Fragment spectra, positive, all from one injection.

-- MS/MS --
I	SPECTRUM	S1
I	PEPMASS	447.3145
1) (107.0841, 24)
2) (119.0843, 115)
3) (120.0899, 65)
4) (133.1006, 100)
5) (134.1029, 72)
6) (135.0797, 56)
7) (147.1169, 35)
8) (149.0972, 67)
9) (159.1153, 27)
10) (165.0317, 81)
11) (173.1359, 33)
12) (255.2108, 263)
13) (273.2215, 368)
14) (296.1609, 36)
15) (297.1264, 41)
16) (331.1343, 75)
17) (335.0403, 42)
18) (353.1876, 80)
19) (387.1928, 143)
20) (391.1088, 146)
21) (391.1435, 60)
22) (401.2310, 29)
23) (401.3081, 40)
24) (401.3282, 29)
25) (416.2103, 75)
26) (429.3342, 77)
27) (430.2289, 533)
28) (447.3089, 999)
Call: Low-mass fragments fit 147.1169 C11H15+, 133.1006 C10H13+. Retention time: 0.7 min.

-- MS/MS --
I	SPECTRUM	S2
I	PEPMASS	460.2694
1) (107.0862, 42) C8H11+
2) (119.0859, 910) C9H11+
3) (135.0805, 298) C9H11O+
4) (281.1384, 179) C15H21O5+
5) (415.2108, 999) C24H31O6+
6) (443.2050, 75)
7) (460.2682, 845) C26H38NO6+ precursor
Call: Best ion formula, uncertain: C26H38NO6+. Retention time: 0.7 min.

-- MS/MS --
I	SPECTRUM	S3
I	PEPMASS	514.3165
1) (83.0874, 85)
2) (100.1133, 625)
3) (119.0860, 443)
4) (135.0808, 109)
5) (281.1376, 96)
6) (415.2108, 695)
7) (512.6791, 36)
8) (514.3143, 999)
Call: Low-mass fragments fit 135.0808 C9H11O+, 119.0860 C9H11+. Retention time: 0.7 min.

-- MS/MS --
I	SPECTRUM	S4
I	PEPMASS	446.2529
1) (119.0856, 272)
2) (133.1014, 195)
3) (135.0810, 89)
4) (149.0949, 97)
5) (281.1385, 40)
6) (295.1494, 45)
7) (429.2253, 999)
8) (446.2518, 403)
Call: Precursor loses NH3 to 429.2253. Low-mass fragments fit 135.0810 C9H11O+, 133.1014 C10H13+, 119.0856 C9H11+. Retention time: 0.8 min.

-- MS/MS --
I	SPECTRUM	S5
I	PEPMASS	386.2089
1) (83.0504, 73)
2) (133.0644, 45) C9H9O+
3) (175.0149, 46) C6H8O4P+
4) (257.0573, 103) C11H14O5P+
5) (313.1197, 886) C15H22O5P+
6) (369.1821, 999) C19H30O5P+
7) (386.2089, 208) C19H33NO5P+ precursor
Call: Best ion formula, uncertain: C19H33NO5P+. Retention time: 0.8 min.

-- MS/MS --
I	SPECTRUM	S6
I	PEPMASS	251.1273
1) (79.0603, 75)
2) (105.0713, 145)
3) (133.0642, 999) C9H9O+
4) (149.0228, 650) C8H5O3+
5) (167.1368, 43)
6) (177.0541, 96) C10H9O3+
7) (233.1293, 57)
Call: Ion C14H19O4+, likely [M+H]+ of C14H18O4; structure open. Class: Benzene and substituted derivatives. Retention time: 0.8 min.

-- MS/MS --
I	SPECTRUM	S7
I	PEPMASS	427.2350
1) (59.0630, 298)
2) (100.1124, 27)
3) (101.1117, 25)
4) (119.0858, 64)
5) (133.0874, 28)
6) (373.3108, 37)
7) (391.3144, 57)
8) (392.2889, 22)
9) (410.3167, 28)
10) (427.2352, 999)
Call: Low-mass fragments fit 119.0858 C9H11+, 100.1124 C6H14N+. Retention time: 0.8 min.

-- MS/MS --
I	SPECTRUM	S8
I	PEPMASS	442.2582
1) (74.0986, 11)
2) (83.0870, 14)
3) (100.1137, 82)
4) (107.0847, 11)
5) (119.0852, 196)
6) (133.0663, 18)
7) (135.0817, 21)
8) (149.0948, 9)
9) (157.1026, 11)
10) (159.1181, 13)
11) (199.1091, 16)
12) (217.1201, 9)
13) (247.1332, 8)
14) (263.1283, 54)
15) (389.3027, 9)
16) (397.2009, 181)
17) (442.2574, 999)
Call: Precursor loses C2H7N to 397.2009. Low-mass fragments fit 119.0852 C9H11+. Retention time: 0.8 min.

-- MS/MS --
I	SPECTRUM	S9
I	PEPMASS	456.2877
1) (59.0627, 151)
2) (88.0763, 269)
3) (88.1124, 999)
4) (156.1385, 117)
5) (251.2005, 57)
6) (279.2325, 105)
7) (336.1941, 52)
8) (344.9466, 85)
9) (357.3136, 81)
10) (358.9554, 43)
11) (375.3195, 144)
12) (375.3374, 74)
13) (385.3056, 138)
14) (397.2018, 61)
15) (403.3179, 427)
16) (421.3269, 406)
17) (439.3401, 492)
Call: Low-mass fragments fit 88.1124 C5H14N+, 88.0763 C4H10NO+. Retention time: 0.8 min.

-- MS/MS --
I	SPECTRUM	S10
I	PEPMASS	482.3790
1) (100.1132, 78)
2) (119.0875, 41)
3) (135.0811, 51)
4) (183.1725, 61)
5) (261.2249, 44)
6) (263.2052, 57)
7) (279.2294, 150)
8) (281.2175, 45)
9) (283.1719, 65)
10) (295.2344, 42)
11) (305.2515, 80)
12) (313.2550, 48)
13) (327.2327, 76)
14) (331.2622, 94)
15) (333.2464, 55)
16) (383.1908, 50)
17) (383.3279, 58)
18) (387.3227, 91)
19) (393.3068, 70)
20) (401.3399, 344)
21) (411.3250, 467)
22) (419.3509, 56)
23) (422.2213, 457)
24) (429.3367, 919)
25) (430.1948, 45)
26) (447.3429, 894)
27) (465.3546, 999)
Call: Precursor loses NH3 to 465.3546, H2O + NH3 to 447.3429. Low-mass fragments fit 135.0811 C9H11O+. Retention time: 0.8 min.

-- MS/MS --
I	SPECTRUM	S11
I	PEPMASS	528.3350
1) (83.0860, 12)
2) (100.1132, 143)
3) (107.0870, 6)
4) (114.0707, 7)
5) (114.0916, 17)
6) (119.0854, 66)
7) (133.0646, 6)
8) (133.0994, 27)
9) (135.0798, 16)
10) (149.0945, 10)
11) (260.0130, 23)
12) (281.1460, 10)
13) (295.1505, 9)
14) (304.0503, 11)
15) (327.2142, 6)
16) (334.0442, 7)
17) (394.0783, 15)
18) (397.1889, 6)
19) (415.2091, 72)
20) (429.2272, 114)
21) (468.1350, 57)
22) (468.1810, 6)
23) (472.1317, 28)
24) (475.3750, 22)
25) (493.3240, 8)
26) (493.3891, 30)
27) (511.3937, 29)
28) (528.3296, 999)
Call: Low-mass fragments fit 119.0854 C9H11+, 83.0860 C6H11+. Retention time: 0.9 min.

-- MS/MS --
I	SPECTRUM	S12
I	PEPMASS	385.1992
1) (133.0646, 999) C9H9O+
2) (251.1275, 474) C14H19O4+
3) (385.2015, 130) C23H29O5+ precursor
Call: Ion C23H29O5+, likely [M+H]+ of C23H28O5; structure open. Retention time: 0.9 min.

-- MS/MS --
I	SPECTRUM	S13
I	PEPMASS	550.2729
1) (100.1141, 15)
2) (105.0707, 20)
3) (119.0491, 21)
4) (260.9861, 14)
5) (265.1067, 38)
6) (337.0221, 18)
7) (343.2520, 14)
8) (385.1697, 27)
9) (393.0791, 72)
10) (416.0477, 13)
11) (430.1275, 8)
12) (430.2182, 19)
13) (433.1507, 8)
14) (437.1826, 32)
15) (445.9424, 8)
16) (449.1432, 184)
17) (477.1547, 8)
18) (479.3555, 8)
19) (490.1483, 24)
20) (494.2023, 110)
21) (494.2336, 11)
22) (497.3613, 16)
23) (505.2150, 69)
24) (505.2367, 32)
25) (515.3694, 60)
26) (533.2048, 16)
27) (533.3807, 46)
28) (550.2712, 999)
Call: Precursor loses C2H7N to 505.2150. Low-mass fragments fit 105.0707 C8H9+. Retention time: 0.9 min.

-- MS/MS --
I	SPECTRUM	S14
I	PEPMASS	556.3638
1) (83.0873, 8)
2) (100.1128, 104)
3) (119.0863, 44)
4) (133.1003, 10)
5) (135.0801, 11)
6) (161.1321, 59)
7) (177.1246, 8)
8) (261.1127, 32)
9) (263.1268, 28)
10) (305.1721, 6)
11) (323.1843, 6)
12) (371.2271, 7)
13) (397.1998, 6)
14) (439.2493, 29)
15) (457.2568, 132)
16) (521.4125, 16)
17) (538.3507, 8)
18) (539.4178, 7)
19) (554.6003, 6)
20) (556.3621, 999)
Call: Candidate ion formulas, none certain: C28H55NNaO6S+, score 0.11. Low-mass fragments fit 161.1321 C12H17+, 119.0863 C9H11+, 100.1128 C6H14N+. Retention time: 0.9 min.

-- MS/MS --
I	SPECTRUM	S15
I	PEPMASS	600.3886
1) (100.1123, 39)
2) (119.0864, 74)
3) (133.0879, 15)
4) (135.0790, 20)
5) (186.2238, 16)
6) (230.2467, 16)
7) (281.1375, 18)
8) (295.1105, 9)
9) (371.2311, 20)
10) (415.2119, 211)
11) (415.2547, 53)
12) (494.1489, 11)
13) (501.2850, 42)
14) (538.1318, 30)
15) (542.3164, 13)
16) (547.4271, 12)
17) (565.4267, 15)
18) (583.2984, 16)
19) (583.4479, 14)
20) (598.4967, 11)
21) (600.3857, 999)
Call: Candidate ion formulas, none certain: C35H54NO7+, score 0.41. Low-mass fragments fit 119.0864 C9H11+, 100.1123 C6H14N+. Retention time: 0.9 min.

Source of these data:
Source: Homo sapiens
Clinical group: healthy control
Treatment: rest
Material: plasma
Method: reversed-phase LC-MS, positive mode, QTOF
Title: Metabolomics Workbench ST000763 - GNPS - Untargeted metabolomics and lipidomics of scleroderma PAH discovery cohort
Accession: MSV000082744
